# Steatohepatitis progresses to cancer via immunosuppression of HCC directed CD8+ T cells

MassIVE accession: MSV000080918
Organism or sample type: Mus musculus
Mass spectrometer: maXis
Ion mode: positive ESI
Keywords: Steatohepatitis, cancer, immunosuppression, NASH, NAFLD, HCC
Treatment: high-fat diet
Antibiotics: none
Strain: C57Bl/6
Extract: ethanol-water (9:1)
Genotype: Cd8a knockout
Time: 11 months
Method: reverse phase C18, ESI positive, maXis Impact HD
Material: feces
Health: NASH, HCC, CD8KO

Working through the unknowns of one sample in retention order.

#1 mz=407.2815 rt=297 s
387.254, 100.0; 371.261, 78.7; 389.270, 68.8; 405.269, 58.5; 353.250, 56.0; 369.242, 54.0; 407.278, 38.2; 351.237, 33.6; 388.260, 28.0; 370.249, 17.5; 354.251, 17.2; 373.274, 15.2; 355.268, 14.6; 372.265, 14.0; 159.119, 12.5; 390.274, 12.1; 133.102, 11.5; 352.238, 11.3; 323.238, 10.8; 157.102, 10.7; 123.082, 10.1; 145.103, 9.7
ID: Ion formula C24H39O5+; adduct and structure open.

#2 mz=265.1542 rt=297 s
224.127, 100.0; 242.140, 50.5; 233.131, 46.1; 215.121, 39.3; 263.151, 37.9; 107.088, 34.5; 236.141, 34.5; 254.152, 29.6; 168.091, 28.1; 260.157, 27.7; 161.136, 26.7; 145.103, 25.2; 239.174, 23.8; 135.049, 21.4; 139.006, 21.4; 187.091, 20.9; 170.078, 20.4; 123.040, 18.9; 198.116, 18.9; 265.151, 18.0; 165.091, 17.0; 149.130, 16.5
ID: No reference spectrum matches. Formula: undetermined.

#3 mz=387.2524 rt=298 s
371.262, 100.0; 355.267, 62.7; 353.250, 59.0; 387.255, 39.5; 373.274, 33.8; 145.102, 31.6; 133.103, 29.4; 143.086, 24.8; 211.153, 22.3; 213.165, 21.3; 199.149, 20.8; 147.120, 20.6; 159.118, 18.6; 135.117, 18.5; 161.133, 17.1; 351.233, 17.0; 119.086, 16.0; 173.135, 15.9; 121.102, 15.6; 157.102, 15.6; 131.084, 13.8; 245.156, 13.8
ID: Ion formula C24H35O4+; adduct and structure open. Possibly formed in the source.

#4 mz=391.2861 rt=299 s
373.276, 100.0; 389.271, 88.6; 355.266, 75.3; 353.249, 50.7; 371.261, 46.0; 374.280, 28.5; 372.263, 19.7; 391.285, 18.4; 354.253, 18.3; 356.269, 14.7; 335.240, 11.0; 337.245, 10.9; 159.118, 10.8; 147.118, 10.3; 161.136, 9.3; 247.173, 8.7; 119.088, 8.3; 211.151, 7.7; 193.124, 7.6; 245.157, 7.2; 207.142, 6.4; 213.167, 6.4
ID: Ion formula C24H39O4+; adduct and structure open.

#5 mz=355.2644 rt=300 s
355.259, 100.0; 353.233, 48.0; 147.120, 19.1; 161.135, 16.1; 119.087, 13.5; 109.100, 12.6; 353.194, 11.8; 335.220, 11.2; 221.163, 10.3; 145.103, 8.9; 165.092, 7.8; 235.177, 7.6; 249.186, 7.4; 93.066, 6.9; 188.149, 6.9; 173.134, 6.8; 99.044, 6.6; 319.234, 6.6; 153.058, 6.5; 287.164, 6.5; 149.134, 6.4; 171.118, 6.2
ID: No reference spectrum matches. Formula: undetermined. Fragments with one fitting formula: 173.134 C13H17+, 171.118 C13H15+, 149.134 C11H17+, 119.087 C9H11+.

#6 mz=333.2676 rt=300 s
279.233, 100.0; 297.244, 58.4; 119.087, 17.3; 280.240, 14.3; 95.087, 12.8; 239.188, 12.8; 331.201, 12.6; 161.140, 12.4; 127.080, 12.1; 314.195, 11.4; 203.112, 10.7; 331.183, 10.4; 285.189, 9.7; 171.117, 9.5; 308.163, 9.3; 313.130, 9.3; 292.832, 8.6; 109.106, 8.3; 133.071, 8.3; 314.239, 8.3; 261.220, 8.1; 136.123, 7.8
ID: Ion formula C18H37O5+; adduct and structure open. A better scan would help confirm this.
Fragment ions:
  95.087: C7H11+
  119.087: C9H11+
  171.117: C13H15+
  279.233: C18H31O2+
  297.244: C18H33O3+
Structure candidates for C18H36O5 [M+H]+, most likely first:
  Isophloionolic acid, O=C(O)CCCCCCCC(O)C(O)CCCCCCCCO (11%)
  9,10,12-trihydroxyoctadecanoic acid, CCCCCCC(O)CC(O)C(O)CCCCCCCC(=O)O (8%)
  9,10,13-trihydroxystearic acid, CCCCCC(O)CCC(O)C(O)CCCCCCCC(=O)O (5%)
  other (76%)

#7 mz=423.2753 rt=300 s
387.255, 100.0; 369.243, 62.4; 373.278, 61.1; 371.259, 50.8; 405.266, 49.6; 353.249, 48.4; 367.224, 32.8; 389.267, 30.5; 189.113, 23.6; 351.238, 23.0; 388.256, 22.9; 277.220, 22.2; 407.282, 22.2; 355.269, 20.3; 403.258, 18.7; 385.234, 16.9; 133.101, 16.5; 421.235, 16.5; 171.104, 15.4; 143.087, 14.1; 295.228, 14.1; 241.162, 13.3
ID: Ion formula probably C24H39O6+. A better scan would help confirm this.
Fragment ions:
  133.101: C10H13+
  143.087: C11H11+
  171.104: C9H15O3+
  189.113: C9H17O4+
  277.220: C18H29O2+
  295.228: C18H31O3+
  369.243: C24H33O3+
  387.255: C24H35O4+
  405.266: C24H37O5+

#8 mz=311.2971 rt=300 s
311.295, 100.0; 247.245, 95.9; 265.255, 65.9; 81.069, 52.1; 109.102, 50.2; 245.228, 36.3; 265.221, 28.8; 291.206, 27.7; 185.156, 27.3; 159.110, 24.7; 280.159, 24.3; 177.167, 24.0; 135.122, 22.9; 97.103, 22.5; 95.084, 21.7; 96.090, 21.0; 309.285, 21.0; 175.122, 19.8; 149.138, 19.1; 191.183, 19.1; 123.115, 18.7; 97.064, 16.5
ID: Likely formula C20H38O2 ([M+H]+, ion C20H39O2+).

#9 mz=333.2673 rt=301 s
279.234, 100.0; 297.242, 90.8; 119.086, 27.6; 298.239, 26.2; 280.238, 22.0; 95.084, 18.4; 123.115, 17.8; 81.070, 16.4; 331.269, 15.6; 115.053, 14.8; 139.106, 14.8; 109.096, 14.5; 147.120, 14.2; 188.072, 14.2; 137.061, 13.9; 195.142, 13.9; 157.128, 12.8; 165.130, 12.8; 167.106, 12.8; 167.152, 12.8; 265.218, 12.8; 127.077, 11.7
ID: Ion formula C18H37O5+; adduct and structure open. A better scan would help confirm this.
Fragment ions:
  81.070: C6H9+
  119.086: C9H11+
  137.061: C8H9O2+
  167.106: C10H15O2+
  265.218: C17H29O2+
  279.234: C18H31O2+
  297.242: C18H33O3+
Structure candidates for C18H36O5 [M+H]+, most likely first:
  Isophloionolic acid, O=C(O)CCCCCCCC(O)C(O)CCCCCCCCO (11%)
  9,10,12-trihydroxyoctadecanoic acid, CCCCCCC(O)CC(O)C(O)CCCCCCCC(=O)O (8%)
  9,10,13-trihydroxystearic acid, CCCCCC(O)CCC(O)C(O)CCCCCCCC(=O)O (5%)
  other (76%)

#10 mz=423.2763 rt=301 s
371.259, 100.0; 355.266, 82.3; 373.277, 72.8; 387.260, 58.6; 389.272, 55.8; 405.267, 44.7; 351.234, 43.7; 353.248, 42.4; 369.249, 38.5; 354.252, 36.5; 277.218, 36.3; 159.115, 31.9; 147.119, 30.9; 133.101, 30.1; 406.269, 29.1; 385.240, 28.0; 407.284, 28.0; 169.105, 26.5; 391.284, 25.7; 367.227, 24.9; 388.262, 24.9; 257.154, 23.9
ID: Ion formula probably C24H39O6+.

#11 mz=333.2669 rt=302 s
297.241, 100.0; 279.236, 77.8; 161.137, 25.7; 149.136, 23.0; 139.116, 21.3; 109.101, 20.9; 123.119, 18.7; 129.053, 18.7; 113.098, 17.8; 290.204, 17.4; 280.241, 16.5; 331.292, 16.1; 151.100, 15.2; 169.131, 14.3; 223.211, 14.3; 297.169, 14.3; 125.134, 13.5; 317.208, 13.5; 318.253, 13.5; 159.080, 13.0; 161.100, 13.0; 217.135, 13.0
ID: Ion formula C18H37O5+; adduct and structure open. A better scan would help confirm this. Much of the strong signal is not assigned to this ion.

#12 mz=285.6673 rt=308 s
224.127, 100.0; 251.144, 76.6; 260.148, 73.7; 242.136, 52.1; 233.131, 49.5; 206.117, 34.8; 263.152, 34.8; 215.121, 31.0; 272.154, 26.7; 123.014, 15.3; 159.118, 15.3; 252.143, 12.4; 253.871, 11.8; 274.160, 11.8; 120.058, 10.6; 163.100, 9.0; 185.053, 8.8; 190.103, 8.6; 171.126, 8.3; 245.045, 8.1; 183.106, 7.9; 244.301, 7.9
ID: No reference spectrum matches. Formula: undetermined.

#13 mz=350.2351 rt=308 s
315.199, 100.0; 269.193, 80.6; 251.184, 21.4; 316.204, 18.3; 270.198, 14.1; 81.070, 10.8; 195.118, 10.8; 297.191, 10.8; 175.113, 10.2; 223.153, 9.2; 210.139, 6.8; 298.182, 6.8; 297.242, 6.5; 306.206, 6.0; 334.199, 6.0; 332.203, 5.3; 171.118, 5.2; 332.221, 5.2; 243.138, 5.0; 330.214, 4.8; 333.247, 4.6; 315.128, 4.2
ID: [M+NH4]+ of C20H28O4; a weak lead is CC(C)(O)c1ccc2c(c1)C(O)CC1C(C)(C(=O)O)CCCC21C or something close to it.
Fragment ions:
  81.070: C6H9+
  171.118: C13H15+
  175.113: C12H15O+
  269.193: C19H25O+
  298.182: C19H24NO2+
  306.206: C18H28NO3+
  315.199: C20H27O3+
  332.221: C20H30NO3+
Structure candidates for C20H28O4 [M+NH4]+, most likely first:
  CC(C)(O)c1ccc2c(c1)C(O)CC1C(C)(C(=O)O)CCCC21C (26%)
  CC(CO)c1ccc2c(c1)C(O)CC1C(C)(C(=O)O)CCCC21C (12%)
  1beta,7beta-Dihydroxydehydroabietic acid, CC(C)c1ccc2c(c1)C(O)CC1C(C)(C(=O)O)CCC(O)C21C (5%)
  CC(C)(O)c1ccc2c(c1)CCC1C(C)(C(=O)O)CCC(O)C21C (3%)
  CC(O)(CO)c1ccc2c(c1)CCC1C(C)(C(=O)O)CCCC21C (3%)
  other (51%)

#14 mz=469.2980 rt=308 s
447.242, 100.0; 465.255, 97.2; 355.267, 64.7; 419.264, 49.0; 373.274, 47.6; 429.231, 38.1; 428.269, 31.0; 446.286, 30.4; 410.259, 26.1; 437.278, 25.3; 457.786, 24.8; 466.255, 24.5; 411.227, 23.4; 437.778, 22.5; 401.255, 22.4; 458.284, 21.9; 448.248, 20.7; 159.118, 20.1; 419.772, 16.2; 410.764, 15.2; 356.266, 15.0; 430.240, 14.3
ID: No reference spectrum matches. Formula: undetermined. Fragments with one fitting formula: 159.118 C12H15+.

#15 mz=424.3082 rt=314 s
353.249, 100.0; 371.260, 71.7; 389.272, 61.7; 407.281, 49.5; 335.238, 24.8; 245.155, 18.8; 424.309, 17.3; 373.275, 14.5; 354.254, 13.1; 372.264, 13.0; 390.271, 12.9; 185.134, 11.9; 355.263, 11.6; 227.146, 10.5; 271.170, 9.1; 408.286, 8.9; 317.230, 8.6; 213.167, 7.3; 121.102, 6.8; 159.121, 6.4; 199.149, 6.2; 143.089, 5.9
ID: [M+NH4]+ of C24H38O5; best candidate, uncertain: 7-Ketodeoxycholic acid, CC(CCC(=O)O)C1CCC2C3C(=O)CC4CC(O)CCC4(C)C3CC(O)C12C. Likely class: Steroids and steroid derivatives.
Fragment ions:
  121.102: C9H13+
  185.134: C14H17+
  199.149: C15H19+
  227.146: C16H19O+
  335.238: C24H31O+
  353.249: C24H33O2+
  371.260: C24H35O3+
  389.272: C24H37O4+
  407.281: C24H39O5+
  424.309: C24H42NO5+ precursor
Structure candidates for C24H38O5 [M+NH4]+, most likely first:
  7-Ketodeoxycholic acid, CC(CCC(=O)O)C1CCC2C3C(=O)CC4CC(O)CCC4(C)C3CC(O)C12C (63%)
  other (37%)

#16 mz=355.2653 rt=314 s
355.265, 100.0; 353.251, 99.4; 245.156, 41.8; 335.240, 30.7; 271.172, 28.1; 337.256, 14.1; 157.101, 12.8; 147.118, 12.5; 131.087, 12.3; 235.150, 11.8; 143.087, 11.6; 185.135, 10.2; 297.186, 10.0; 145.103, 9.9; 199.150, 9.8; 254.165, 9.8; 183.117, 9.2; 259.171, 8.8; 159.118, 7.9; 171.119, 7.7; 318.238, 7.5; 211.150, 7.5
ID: Ion formula C24H35O2+; adduct and structure open. Likely class: Steroids and steroid derivatives.
Fragment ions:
  131.087: C10H11+
  143.087: C11H11+
  145.103: C11H13+
  147.118: C11H15+
  157.101: C12H13+
  159.118: C12H15+
  183.117: C14H15+
  185.135: C14H17+
  199.150: C15H19+
  211.150: C16H19+
  245.156: C16H21O2+
  259.171: C17H23O2+
  271.172: C18H23O2+
  297.186: C20H25O2+
  337.256: C24H33O+
  355.265: C24H35O2+ precursor

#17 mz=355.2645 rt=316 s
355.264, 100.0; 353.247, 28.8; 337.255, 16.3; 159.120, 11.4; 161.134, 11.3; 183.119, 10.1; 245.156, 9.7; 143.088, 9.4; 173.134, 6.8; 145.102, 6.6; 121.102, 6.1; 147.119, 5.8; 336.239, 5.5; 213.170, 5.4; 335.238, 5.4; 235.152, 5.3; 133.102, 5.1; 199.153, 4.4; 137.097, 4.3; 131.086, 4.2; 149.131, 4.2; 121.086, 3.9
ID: Ion formula C24H35O2+; adduct and structure open.
Fragment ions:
  121.102: C9H13+
  131.086: C10H11+
  133.102: C10H13+
  137.097: C9H13O+
  145.102: C11H13+
  147.119: C11H15+
  161.134: C12H17+
  173.134: C13H17+
  183.119: C14H15+
  245.156: C16H21O2+
  337.255: C24H33O+
  355.264: C24H35O2+ precursor
Structure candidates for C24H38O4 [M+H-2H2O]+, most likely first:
  Apocholic acid, CC(CCC(=O)O)C1CCC2=C3CCC4CC(O)CCC4(C)C3CC(O)C21C (17%)
  3alpha,7beta-Dihydroxy-5beta-chol-22-en-24-oic Acid, CC(C=CC(=O)O)C1CCC2C3C(O)CC4CC(O)CCC4(C)C3CCC12C (9%)
  CC(CCC(=O)O)C1CCC2C3CC(=O)C4CC(O)CCC4(C)C3CCC12C (4%)
  other (70%)

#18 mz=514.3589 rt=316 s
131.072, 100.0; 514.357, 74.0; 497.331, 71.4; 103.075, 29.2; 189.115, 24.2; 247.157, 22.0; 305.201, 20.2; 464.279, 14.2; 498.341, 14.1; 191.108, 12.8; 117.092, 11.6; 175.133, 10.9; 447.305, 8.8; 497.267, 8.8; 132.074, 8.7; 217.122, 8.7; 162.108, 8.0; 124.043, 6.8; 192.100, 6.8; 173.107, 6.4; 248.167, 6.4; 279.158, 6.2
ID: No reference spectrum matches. Formula candidates: C28H52NO5S+ (score 0.20, explains 85%). Mass differences fit NH3 to 497.331.

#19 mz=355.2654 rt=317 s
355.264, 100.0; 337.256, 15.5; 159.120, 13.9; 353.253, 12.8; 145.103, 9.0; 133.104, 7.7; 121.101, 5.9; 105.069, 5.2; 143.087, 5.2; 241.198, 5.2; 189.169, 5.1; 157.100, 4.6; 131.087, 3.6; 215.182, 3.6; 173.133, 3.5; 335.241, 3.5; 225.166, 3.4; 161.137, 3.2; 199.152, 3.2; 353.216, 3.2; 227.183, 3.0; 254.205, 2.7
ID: Ion formula probably C24H35O2+.

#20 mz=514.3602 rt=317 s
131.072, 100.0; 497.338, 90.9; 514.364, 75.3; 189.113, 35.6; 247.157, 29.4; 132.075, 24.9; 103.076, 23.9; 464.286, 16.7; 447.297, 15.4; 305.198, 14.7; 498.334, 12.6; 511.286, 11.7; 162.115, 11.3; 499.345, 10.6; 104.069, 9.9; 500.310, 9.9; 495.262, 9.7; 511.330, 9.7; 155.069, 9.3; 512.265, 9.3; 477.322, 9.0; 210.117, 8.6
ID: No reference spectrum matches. Formula: undetermined. Mass differences fit NH3 to 497.338.

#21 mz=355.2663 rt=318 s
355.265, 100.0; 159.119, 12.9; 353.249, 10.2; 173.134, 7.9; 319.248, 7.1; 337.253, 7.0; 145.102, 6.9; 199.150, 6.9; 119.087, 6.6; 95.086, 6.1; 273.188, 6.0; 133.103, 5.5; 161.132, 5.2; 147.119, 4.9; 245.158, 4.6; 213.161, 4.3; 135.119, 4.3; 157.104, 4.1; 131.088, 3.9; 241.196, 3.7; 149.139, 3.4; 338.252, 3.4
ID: Ion formula probably C24H35O2+.
Fragment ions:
  95.086: C7H11+
  119.087: C9H11+
  133.103: C10H13+
  145.102: C11H13+
  159.119: C12H15+
  161.132: C12H17+
  173.134: C13H17+
  199.150: C15H19+
  241.196: C18H25+
  273.188: C18H25O2+
  337.253: C24H33O+
  355.265: C24H35O2+ precursor

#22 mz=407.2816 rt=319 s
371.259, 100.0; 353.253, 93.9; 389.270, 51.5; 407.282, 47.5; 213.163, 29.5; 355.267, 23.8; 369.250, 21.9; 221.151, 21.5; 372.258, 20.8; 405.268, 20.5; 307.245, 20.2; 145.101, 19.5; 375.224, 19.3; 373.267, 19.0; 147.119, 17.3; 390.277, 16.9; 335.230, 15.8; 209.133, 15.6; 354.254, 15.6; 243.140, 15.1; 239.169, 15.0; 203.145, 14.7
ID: Ion formula C24H39O5+; adduct and structure open.
